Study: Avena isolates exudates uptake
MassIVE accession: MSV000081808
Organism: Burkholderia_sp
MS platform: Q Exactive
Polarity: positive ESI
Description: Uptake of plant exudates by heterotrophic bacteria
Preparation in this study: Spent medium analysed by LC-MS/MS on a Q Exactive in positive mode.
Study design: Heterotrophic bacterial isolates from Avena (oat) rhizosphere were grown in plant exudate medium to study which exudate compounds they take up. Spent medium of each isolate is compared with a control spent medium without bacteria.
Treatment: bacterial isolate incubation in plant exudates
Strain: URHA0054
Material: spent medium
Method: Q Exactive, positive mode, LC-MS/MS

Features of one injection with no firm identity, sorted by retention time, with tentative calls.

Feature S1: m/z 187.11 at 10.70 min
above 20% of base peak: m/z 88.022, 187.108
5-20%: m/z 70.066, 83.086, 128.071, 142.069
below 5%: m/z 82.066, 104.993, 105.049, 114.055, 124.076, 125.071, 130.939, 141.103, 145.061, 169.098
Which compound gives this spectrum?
By mass alone: 128.071 C6H10NO2+, 83.086 C6H11+, 70.066 C4H8N+. No confident formula. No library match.

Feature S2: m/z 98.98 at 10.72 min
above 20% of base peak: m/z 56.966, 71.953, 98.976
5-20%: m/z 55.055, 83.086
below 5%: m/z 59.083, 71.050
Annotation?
Reads as inorganic or metal-containing ion. Estimated probability 0.80.

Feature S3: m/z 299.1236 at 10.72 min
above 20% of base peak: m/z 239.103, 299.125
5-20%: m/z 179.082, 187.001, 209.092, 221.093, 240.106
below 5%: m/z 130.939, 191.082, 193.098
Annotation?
No confident formula. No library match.

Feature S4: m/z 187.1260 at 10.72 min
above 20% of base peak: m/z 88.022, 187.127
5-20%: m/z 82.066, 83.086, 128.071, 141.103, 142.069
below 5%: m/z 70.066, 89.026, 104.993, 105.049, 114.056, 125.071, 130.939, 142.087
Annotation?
By mass alone: 83.086 C6H11+, 82.066 C5H8N+. No confident formula. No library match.

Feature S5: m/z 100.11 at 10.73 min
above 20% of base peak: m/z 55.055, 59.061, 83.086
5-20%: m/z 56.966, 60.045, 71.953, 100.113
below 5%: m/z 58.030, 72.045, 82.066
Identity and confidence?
No confident formula. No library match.

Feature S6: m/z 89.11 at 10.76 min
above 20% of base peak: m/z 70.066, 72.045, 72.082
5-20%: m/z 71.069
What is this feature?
By mass alone: 72.082 C4H10N+. No confident formula. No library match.

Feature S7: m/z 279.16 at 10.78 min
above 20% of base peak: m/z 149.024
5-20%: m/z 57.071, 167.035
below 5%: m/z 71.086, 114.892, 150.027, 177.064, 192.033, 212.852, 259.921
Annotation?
No confident formula. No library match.

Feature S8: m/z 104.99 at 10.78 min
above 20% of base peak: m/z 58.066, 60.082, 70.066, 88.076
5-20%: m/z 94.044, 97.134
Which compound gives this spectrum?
No confident formula. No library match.

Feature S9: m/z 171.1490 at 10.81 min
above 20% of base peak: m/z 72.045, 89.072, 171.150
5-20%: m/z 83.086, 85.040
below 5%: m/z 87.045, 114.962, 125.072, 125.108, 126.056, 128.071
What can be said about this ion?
By mass alone: 89.072 C3H9N2O+, 85.040 C3H5N2O+, 83.086 C6H11+, 72.045 C3H6NO+. No confident formula. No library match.

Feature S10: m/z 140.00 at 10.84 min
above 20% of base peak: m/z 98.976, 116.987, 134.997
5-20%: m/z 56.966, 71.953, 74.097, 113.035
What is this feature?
Reads as inorganic or metal-containing ion. Estimated probability 0.80.

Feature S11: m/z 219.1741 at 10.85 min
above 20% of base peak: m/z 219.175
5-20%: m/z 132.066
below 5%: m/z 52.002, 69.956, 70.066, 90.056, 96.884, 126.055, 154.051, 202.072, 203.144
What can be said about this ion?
No confident formula. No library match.

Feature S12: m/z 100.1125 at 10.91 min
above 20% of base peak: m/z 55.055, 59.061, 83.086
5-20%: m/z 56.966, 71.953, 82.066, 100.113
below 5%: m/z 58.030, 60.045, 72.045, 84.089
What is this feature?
By mass alone: 83.086 C6H11+. No confident formula. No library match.

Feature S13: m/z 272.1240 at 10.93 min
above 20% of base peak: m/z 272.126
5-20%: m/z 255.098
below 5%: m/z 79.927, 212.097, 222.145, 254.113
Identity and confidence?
No confident formula. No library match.

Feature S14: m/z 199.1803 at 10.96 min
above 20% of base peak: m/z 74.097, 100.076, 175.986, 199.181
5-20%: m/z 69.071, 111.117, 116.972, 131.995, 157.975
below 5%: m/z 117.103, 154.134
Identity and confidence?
By mass alone: 111.117 C8H15+, 100.076 C5H10NO+, 74.097 C4H12N+, 69.071 C5H9+. No confident formula. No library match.

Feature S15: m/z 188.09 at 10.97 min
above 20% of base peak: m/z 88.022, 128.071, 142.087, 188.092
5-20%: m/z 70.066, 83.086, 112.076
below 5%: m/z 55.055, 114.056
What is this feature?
No confident formula. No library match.

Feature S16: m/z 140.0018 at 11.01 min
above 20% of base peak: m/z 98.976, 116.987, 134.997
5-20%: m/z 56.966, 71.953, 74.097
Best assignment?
Reads as inorganic or metal-containing ion. Estimated probability 0.80.
